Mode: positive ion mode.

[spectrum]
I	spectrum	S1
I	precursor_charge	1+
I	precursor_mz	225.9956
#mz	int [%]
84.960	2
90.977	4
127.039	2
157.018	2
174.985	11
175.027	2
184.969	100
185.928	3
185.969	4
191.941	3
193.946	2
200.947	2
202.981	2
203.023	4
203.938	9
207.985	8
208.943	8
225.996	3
Likely inorganic or metal-containing ion. (p = 0.80). It comes off at 13 s.

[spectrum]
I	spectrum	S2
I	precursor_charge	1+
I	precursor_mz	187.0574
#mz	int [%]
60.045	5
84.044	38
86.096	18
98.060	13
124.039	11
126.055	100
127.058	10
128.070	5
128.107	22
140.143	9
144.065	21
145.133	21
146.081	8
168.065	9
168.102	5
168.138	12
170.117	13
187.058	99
Fragments with one fitting formula: 84.044 C4H6NO+. Formula: undetermined. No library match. It comes off at 17 s.

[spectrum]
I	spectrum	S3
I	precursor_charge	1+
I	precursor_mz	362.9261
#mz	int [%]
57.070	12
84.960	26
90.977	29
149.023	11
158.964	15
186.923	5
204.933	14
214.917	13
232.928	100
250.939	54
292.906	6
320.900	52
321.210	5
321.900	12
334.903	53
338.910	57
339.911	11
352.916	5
Likely inorganic or metal-containing ion. (p = 0.80). It comes off at 18 s.

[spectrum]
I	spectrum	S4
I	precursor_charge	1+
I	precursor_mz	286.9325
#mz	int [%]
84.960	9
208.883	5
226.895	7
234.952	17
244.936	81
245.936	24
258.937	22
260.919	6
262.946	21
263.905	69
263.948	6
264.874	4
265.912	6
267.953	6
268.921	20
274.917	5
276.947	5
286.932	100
Likely inorganic or metal-containing ion. (p = 0.80). It comes off at 14 s.

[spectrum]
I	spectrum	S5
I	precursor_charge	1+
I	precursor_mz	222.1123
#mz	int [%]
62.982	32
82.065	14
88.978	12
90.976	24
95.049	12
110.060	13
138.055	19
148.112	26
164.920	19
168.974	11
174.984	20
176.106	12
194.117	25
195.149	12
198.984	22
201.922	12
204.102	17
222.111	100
Ion formula probably C12H16NO3+. It comes off at 16 s.

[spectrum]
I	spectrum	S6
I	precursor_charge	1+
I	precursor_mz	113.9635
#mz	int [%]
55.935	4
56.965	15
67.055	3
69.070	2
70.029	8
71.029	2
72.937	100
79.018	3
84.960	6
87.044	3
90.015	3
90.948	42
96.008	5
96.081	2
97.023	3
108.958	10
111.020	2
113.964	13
Likely iron adduct ion: FeC2H4NO+. (p = 0.97). It comes off at 20 s.

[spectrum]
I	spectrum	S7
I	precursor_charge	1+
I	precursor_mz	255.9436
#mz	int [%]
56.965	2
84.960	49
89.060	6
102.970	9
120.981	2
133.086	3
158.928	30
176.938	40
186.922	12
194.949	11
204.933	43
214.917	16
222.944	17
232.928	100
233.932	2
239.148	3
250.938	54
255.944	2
Likely inorganic or metal-containing ion. (p = 0.80). It comes off at 18 s.

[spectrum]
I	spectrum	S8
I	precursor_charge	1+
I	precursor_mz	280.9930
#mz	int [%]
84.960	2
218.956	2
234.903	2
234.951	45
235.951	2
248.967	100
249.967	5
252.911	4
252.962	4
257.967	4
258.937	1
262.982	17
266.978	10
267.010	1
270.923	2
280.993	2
Likely inorganic or metal-containing ion. (p = 0.80). It comes off at 20 s.

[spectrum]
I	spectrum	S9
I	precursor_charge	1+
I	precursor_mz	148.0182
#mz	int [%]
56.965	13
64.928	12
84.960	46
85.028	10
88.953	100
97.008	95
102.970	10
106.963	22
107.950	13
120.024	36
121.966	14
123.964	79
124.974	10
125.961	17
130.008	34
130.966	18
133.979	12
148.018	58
Losses from the precursor: H2O to 130.008, CO to 120.024. Fragments with one fitting formula: 85.028 C4H5O2+. Formula: undetermined. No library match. It comes off at 13 s.

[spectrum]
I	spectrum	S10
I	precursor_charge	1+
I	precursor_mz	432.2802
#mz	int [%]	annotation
87.044	5	C4H7O2+
89.060	100	C4H9O2+ (*CCOCCO)
133.086	59	C6H13O3+ (*CCOCCOCCO)
177.112	11	C8H17O4+ (*CCOCCOCCOCCO)
290.118	3
366.339	3
391.828	12
404.856	3
414.865	13
415.257	8
Likely Nonaethylene glycol, OCCOCCOCCOCCOCCOCCOCCOCCOCCO (C18H38O10, [M+NH4]+). Likely class: Organooxygen compounds. (p = 0.86). It comes off at 20 s.
Chance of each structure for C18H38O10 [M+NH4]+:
Nonaethylene glycol, OCCOCCOCCOCCOCCOCCOCCOCCOCCO 86%
something else 14%

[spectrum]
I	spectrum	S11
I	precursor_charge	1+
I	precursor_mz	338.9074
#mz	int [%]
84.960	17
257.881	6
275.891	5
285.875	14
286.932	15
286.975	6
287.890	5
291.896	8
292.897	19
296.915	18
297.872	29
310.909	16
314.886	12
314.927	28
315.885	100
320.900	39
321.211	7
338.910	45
Likely inorganic or metal-containing ion. (p = 0.80). It comes off at 14 s.

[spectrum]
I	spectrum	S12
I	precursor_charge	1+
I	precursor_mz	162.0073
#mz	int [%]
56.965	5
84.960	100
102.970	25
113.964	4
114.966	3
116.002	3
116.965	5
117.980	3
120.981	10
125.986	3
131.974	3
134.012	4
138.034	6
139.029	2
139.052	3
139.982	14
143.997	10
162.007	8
Likely metal adduct ion. (p = 0.64). It comes off at 14 s.

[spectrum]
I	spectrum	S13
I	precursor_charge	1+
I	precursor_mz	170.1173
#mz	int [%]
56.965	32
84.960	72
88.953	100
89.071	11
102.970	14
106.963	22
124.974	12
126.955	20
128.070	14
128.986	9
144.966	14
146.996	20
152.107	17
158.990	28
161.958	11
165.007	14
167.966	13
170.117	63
Ion formula probably C9H16NO2+. Some main peaks are unassigned, so the spectrum may be mixed. It comes off at 19 s.

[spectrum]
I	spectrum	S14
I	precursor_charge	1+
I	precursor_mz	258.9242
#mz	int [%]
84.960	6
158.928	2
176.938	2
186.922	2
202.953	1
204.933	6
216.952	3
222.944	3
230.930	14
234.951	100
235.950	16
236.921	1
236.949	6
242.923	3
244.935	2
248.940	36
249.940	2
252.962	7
Likely inorganic or metal-containing ion. (p = 0.80). It comes off at 20 s.

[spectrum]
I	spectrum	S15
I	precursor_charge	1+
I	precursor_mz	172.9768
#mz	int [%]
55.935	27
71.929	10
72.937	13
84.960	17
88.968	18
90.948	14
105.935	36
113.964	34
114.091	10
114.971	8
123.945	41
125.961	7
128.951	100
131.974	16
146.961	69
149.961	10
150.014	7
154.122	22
Likely inorganic or metal-containing ion. (p = 0.80). It comes off at 19 s.

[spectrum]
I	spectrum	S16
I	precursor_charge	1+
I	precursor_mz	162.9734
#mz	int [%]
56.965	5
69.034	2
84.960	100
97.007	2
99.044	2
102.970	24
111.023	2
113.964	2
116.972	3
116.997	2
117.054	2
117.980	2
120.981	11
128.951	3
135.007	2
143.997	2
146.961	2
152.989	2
Likely inorganic or metal-containing ion. (p = 0.80). It comes off at 21 s.

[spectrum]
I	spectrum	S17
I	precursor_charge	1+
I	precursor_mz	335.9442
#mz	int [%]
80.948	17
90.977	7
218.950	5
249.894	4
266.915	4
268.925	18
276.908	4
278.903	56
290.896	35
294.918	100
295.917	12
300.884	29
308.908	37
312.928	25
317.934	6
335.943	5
Likely inorganic or metal-containing ion. (p = 0.80). It comes off at 16 s.

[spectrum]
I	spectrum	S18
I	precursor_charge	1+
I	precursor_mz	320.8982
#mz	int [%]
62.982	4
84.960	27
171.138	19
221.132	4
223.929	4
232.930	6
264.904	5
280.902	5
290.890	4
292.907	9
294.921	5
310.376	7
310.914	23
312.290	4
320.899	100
Likely inorganic or metal-containing ion. (p = 0.80). It comes off at 20 s.

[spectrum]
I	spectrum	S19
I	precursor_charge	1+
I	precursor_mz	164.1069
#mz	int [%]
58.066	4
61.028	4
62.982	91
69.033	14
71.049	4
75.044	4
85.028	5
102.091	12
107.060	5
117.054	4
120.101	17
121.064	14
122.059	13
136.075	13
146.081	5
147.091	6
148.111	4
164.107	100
C10H14NO+; most likely C10H13NO as [M+H]+. No structure assigned. It comes off at 17 s.

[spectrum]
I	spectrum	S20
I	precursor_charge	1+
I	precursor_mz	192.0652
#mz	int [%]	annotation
56.965	1
58.066	1
82.065	2
83.049	2
84.960	2
96.044	15	C5H6NO+ (loss of C5H4O2)
111.044	6	C6H7O2+ (loss of C4H3NO)
123.964	1
124.039	11	C6H6NO2+ (loss of C4H4O)
146.096	3
148.076	52	C9H10NO+ (loss of CO2)
149.079	3
150.091	1
161.958	1
164.107	2
174.091	1
174.113	6
192.065	100	C10H10NO3+ precursor
Ion formula probably C10H10NO3+. This scan alone may not settle the call. (p = 0.79). It comes off at 15 s.

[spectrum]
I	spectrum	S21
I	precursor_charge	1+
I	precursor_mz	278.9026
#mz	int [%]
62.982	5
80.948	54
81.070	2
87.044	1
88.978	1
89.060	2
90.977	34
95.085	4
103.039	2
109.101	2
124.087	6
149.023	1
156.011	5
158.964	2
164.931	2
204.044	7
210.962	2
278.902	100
Likely inorganic or metal-containing ion. (p = 0.80). It comes off at 17 s.

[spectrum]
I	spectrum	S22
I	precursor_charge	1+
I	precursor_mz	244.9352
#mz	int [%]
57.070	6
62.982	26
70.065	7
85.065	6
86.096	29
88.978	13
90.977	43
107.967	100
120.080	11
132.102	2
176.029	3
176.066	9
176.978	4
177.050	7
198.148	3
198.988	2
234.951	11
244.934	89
Likely inorganic or metal-containing ion. This scan alone may not settle the call. (p = 0.78). It comes off at 16 s.

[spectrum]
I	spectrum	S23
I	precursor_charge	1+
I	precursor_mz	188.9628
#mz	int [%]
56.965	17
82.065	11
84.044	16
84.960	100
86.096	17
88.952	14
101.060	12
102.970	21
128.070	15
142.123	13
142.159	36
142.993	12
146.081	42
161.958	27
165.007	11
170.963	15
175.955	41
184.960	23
Formula: undetermined. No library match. It comes off at 14 s.

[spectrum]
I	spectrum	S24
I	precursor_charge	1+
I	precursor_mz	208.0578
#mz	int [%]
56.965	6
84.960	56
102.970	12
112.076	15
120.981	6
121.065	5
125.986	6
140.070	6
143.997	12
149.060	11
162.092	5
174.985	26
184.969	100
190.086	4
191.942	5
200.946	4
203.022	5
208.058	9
The ion is C8H11NNaO4+. Another ion of the same compound would help confirm this. Some main peaks are unassigned, so the spectrum may be mixed. It comes off at 18 s.

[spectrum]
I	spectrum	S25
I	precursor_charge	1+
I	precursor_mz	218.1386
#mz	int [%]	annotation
56.965	5
84.960	23
88.952	4
102.970	5
149.012	5
173.012	4
177.007	4
180.931	5
182.936	5
190.086	5
190.952	6
191.941	19
194.943	22
200.128	100	C10H18NO3+ (loss of H2O)
200.165	7
200.926	7
200.946	13
218.138	10	C10H20NO4+ precursor
Ion formula probably C10H20NO4+. (p = 0.86). It comes off at 14 s.

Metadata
Instrument: Q Exactive
Study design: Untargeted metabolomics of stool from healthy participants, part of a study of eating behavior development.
Run type: standard
Method: C18 RP-UHPLC, Q Exactive, positive mode
Data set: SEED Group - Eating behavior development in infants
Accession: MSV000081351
